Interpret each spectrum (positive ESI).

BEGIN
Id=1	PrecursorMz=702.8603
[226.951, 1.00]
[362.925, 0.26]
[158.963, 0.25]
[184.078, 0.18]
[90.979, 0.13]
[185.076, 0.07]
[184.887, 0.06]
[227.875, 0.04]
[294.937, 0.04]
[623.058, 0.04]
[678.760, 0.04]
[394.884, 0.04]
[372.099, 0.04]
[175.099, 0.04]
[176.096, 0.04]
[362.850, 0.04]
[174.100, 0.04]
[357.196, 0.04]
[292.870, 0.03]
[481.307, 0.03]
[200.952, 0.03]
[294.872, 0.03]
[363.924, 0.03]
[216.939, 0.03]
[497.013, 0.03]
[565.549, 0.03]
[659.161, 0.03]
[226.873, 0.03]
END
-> Probably not a sample metabolite as such: salt cluster ion, C7H14O21P2Na9+. This scan alone may not settle the call. Estimated probability 0.79. Observed at 412 s.

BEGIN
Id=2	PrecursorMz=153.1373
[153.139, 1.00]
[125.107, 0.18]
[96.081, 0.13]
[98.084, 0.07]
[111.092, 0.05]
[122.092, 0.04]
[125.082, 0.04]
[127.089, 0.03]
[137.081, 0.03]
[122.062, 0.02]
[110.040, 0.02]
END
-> Losses from the precursor: C2H4 to 125.107. Low-mass fragments fit 125.107 C7H13N2+, 111.092 C6H11N2+, 96.081 C6H10N+. Observed at 411 s.

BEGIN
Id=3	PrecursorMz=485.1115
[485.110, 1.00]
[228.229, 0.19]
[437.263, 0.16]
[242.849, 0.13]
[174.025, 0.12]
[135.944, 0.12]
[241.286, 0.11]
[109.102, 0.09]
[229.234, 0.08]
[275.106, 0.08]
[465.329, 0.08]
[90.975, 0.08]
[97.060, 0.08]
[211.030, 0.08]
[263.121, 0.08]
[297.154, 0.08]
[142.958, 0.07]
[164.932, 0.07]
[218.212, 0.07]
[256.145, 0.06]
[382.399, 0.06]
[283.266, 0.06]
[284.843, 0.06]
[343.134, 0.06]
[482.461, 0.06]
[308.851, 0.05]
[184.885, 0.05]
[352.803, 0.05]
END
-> Ion formula probably C23H21F3N2NaO3S+. Another ion of the same compound would help confirm this. Observed at 407 s.

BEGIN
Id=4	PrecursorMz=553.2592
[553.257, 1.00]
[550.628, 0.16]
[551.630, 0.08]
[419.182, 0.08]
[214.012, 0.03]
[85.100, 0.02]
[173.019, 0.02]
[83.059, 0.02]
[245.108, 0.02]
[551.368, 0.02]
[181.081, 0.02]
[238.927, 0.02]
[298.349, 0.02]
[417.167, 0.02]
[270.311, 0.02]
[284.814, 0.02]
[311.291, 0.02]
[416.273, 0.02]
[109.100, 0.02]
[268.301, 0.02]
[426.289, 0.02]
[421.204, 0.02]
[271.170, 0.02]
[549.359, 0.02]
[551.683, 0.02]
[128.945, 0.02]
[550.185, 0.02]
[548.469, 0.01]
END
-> Low-mass fragments fit 109.100 C8H13+, 85.100 C6H13+. Observed at 412 s.

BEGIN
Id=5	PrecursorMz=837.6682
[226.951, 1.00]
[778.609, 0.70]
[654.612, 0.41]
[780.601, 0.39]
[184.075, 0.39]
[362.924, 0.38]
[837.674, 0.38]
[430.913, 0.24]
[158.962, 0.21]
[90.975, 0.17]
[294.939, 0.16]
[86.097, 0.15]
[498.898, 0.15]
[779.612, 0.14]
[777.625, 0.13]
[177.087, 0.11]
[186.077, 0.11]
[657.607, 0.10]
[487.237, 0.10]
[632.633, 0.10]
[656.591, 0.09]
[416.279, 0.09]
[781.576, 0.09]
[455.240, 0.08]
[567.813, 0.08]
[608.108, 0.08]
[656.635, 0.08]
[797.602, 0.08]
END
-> Losses from the precursor: C6H12O6 to 657.607. Low-mass fragments fit 86.097 C5H12N+. Observed at 399 s.

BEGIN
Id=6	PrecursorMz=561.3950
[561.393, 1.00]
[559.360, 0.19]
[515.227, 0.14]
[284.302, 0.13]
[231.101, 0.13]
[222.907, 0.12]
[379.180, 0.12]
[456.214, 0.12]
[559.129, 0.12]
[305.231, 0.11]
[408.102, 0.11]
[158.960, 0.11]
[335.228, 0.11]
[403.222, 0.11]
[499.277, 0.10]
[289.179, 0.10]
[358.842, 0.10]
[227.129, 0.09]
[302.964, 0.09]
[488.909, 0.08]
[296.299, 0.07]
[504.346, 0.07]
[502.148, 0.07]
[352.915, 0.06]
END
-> Ion formula probably C28H58NaO9+. This scan alone may not settle the call. Observed at 397 s.

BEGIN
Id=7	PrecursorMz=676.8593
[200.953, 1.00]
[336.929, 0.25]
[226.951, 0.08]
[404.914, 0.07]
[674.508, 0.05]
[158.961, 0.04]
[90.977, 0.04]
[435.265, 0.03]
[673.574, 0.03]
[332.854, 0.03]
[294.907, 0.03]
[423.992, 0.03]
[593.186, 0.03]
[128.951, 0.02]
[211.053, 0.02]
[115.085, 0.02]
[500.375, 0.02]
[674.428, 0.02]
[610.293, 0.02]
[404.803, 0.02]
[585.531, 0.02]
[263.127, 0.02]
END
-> Reads as inorganic or metal-containing ion. Estimated probability 0.80. Observed at 417 s.

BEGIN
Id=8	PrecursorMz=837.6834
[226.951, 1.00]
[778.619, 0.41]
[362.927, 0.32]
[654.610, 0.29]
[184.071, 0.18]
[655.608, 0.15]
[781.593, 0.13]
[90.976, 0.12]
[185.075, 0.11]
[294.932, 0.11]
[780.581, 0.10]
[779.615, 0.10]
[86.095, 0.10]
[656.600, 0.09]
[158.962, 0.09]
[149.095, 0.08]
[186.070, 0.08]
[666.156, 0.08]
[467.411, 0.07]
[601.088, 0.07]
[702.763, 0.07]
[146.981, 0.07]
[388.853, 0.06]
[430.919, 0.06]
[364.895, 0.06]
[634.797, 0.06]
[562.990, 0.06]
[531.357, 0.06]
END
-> Ion formula probably C47H95N2NaO6P+. Observed at 398 s.

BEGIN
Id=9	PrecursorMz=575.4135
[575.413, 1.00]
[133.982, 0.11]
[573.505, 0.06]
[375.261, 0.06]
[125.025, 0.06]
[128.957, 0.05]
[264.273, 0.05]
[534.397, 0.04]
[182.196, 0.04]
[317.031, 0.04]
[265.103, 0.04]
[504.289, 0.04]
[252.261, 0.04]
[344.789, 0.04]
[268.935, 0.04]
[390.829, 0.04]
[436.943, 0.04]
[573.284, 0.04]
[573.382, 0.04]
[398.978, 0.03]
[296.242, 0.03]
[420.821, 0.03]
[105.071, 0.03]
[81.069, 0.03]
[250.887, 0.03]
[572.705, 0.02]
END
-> Low-mass fragments fit 105.071 C8H9+, 81.069 C6H9+. Observed at 407 s.

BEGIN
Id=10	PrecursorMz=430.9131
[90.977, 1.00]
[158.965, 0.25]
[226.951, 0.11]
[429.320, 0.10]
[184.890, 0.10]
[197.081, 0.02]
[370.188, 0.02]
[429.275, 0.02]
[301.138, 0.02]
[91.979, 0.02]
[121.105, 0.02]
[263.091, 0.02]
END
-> Probably not a sample metabolite as such: salt cluster ion, C6H6O12Na7+. Estimated probability 0.84. Observed at 409 s.

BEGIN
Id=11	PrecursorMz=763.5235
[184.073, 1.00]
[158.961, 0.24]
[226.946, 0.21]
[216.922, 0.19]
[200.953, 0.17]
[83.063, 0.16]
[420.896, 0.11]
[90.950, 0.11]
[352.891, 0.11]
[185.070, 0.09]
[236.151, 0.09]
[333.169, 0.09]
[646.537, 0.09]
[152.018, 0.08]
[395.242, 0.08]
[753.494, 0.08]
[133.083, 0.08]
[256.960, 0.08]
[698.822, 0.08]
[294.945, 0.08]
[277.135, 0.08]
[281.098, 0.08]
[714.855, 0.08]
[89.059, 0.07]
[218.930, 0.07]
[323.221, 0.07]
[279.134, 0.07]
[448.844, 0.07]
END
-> Ion formula probably C39H76N2O10P+. Estimated probability 0.64. Observed at 405 s.

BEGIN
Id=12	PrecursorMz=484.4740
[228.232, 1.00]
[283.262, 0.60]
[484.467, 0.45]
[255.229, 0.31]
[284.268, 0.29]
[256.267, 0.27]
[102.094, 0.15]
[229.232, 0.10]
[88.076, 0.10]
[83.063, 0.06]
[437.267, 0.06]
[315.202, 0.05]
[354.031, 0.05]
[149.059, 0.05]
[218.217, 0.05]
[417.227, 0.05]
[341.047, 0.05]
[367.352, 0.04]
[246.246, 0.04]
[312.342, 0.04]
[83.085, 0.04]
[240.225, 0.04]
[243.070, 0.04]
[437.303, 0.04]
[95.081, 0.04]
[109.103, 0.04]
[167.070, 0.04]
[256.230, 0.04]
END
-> Composition C30H62NO3+; not identified further. This scan alone may not settle the call. Estimated probability 0.93. Observed at 397 s.

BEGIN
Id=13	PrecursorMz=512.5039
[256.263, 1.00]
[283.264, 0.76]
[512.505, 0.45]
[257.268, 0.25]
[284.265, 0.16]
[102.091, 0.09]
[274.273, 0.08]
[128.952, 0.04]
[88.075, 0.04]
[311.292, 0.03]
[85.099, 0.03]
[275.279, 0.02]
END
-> Composition C32H66NO3+; not identified further. This scan alone may not settle the call. Estimated probability 0.94. Observed at 402 s.

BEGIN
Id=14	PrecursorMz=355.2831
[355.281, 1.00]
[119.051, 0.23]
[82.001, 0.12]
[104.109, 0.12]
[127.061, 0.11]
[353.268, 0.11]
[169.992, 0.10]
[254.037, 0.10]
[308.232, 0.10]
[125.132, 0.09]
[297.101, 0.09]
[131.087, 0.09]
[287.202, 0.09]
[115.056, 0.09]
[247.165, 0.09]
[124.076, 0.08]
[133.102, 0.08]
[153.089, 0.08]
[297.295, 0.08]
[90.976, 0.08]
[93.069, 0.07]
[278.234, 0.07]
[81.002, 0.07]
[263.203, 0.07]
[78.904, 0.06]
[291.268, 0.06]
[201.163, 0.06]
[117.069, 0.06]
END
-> Losses from the precursor: CH2O2 + H2O to 291.268. Low-mass fragments fit 133.102 C10H13+, 125.132 C9H17+, 124.076 C7H10NO+. Observed at 401 s.

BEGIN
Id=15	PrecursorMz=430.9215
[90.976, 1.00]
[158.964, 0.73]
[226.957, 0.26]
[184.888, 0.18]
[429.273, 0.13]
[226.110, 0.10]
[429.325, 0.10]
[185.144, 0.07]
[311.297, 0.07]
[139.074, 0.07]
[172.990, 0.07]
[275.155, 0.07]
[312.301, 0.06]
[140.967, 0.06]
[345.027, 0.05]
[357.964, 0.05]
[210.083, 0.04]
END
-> Reads as inorganic or metal-containing ion. This scan alone may not settle the call. Estimated probability 0.74. Observed at 394 s.

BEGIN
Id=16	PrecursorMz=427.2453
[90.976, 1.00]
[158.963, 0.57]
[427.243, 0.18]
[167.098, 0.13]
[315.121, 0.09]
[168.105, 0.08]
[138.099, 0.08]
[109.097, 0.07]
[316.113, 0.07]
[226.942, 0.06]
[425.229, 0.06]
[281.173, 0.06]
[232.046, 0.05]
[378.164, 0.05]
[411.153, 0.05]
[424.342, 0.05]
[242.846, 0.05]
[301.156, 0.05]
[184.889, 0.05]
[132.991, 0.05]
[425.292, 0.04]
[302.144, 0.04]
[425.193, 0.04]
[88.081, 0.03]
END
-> Ion formula probably C24H36NaO5+. This scan alone may not settle the call. Much of the strong signal is not assigned to this ion. Observed at 410 s.

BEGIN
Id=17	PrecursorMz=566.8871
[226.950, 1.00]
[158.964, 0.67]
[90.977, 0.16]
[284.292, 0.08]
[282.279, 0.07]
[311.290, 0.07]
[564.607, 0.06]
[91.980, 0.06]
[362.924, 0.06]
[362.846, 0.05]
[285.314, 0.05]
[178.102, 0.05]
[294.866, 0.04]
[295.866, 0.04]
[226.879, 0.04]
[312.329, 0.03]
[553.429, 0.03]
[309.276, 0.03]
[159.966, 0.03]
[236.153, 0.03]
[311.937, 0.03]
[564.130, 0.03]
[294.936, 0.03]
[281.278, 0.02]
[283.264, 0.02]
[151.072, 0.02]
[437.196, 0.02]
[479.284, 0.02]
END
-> Reads as inorganic or metal-containing ion. Estimated probability 0.80. Observed at 417 s.

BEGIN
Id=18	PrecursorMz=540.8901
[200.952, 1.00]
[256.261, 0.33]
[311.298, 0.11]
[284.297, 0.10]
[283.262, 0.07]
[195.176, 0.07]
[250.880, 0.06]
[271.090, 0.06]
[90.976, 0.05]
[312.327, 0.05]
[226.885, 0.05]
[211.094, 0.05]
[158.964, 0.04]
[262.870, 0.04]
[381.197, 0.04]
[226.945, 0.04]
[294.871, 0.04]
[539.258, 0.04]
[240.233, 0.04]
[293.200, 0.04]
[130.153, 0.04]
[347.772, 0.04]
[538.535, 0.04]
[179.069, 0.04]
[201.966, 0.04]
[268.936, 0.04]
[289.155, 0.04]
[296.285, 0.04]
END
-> Reads as inorganic or metal-containing ion. Estimated probability 0.80. Observed at 405 s.

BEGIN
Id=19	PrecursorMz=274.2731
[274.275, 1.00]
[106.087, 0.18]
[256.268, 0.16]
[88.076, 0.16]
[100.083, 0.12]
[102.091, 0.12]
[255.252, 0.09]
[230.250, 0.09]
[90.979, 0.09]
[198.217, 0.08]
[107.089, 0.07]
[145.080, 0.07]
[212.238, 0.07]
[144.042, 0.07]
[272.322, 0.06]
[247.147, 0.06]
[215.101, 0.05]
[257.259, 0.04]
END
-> Tentatively Lauryldiethanolamine, CCCCCCCCCCCCN(CCO)CCO or a related isomer (C16H35NO2, [M+H]+). Observed at 410 s.

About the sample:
Instrument: maXis
Run details: time: 72 h anaerobic incubation; run type: medium control; medium: fecal culture medium with bile salts; extract: methanol; strain: Propionibacterium acnes HL043PA2; method: polar C18 reverse phase, positive ESI, maXis Q-ToF
Title: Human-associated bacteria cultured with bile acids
